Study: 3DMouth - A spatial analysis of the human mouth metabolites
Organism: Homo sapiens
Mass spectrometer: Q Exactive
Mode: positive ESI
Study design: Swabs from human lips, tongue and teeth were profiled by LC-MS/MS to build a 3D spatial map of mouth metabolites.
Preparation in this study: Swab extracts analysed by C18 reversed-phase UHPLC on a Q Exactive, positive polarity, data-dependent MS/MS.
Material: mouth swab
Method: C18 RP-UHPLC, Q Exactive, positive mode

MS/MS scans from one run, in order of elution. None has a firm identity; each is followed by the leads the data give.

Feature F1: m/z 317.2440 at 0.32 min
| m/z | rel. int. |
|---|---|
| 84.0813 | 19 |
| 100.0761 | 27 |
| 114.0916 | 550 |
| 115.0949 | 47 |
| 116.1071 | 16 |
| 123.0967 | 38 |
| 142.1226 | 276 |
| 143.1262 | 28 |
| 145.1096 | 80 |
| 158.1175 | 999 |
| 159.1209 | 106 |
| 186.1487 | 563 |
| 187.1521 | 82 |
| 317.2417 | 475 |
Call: Candidate ion formulas, none certain: C16H33N2O4+, score 0.70. The first would be C16H32N2O4 as [M+H]+. If C16H33N2O4+: main product ions: 186.1487 C10H20NO2+, 158.1175 C8H16NO2+, 142.1226 C8H16NO+, 114.0916 C6H12NO+.

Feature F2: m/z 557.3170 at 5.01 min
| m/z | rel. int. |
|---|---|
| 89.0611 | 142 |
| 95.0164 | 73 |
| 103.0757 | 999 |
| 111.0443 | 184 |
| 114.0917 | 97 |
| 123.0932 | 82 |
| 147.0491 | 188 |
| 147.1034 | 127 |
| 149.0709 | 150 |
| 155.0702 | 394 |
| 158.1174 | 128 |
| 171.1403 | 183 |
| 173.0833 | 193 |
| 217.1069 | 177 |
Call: Best ion formula, uncertain: C25H49O13+.
Fragment ions: 89.0611 C4H9O2+; 103.0757 C5H11O2+; 111.0443 C6H7O2+; 147.1034 C7H15O3+; 171.1403 C10H19O2+; 173.0833 C8H13O4+; 217.1069 C10H17O5+
Chance of each structure for C25H48O13 [M+H]+: COCCOCCOCCOCCOCCOCCOCCOCCOCCOC(=O)CCCCC(=O)O, p=0.15; other, p=0.85

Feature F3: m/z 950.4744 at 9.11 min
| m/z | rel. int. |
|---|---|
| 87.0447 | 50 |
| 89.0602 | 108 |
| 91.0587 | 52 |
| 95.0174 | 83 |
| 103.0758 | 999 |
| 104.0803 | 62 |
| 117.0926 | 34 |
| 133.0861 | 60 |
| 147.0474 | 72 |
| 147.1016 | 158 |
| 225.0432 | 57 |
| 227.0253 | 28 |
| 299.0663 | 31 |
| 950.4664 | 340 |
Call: Small ions: 89.0602 C4H9O2+, 87.0447 C4H7O2+.

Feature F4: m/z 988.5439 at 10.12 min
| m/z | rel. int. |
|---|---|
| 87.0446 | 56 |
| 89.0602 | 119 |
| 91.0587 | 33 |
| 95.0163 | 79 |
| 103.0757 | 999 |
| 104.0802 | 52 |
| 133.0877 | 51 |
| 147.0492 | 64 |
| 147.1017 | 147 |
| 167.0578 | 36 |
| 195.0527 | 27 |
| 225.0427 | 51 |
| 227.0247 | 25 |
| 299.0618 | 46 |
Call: Small ions: 89.0602 C4H9O2+, 87.0446 C4H7O2+.

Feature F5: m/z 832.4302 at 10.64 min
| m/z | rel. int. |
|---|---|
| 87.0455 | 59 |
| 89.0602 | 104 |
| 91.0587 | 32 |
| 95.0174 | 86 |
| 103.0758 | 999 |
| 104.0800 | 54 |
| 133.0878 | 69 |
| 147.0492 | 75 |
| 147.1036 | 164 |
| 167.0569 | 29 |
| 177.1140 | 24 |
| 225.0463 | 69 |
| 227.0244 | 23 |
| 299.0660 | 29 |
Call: Small ions: 89.0602 C4H9O2+, 87.0455 C4H7O2+.
